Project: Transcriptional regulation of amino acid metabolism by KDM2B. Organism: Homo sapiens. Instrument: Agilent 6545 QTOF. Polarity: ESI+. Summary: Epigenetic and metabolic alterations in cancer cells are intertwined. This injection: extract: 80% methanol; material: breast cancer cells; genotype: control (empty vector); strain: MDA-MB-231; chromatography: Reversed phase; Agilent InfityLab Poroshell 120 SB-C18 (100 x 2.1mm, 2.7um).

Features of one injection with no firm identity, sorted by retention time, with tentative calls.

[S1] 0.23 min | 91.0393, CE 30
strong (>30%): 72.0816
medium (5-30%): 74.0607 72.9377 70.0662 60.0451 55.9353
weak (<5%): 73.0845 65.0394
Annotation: No annotation.

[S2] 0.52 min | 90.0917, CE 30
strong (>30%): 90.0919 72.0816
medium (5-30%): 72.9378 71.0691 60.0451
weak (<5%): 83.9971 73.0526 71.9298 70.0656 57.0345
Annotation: Losses from the precursor: H2O to 72.0816. Likely formula C4H11NO ([M+H]+, ion C4H12NO+).
Possible structures for C4H11NO [M+H]+ (probability): Dimethylethanolamine, CN(C)CCO (28%) | 2-(ethylamino)ethanol, CCNCCO (4%) | not listed (68%)

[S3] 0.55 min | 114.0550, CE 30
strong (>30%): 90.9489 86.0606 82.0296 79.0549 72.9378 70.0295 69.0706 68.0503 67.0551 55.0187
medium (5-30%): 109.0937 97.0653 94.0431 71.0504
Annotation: Losses from the precursor: CO to 86.0606, CH4O to 82.0296, HNCO to 71.0504, CH2O2 to 68.0503. Best ion formula, uncertain: C5H8NO2+. May be an in-source fragment.

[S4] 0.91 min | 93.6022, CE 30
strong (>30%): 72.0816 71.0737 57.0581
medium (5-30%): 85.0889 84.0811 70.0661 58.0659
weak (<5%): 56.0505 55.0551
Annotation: No annotation.

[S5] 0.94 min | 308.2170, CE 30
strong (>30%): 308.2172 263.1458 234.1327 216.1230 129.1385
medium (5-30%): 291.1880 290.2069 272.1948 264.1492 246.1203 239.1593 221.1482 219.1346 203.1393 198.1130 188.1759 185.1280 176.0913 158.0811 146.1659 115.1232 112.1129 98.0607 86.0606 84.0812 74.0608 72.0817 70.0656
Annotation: Losses from the precursor: C6H10O5 to 146.1659. Likely formula C13H29N3O5 ([M+H]+, ion C13H30N3O5+). Class: Organooxygen compounds.

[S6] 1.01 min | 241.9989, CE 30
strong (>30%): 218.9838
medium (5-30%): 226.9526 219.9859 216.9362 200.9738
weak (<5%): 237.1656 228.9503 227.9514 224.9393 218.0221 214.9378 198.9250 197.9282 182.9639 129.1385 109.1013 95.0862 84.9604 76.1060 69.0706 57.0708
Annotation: Reads as inorganic or metal-containing ion.

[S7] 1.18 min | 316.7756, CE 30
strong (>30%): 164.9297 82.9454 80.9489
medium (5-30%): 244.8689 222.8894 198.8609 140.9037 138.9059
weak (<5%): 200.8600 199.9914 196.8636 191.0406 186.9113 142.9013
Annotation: Reads as inorganic or metal-containing ion.

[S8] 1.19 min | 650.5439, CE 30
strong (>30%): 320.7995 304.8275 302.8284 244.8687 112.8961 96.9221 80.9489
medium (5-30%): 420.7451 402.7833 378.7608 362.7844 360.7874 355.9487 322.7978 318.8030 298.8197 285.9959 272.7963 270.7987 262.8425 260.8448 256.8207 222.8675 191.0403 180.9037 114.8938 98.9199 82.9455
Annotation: Reads as inorganic or metal-containing ion.
